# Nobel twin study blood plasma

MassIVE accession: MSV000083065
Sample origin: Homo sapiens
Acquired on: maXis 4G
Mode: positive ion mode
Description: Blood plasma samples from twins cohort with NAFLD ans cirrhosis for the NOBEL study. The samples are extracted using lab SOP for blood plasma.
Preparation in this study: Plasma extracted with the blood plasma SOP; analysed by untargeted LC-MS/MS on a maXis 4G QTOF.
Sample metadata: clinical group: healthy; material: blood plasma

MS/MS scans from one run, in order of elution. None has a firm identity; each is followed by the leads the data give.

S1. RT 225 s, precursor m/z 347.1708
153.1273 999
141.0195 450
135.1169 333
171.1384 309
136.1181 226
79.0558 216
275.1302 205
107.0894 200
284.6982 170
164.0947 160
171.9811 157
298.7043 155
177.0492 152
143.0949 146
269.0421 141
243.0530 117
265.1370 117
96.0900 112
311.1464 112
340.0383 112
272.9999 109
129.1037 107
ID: Losses from the precursor: C6H8O6 to 171.1384. Low-mass fragments fit 141.0195 C6H5O4+, 135.1169 C10H15+, 129.1037 C6H13N2O+.

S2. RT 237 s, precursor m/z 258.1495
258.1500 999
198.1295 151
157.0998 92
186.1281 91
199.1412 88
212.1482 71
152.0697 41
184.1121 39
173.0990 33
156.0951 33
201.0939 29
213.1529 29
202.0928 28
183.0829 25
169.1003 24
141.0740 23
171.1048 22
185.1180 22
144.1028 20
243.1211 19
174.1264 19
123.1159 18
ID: C16H20NO2+; most likely C16H19NO2 as [M+H]+. No structure assigned.

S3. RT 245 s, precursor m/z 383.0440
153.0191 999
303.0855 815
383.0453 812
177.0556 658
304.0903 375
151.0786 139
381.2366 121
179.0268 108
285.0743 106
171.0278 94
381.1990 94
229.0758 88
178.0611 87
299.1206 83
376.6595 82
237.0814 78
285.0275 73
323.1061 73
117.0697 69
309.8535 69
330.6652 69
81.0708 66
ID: C16H15O9S+; most likely C16H14O9S as [M+H]+. No structure assigned.
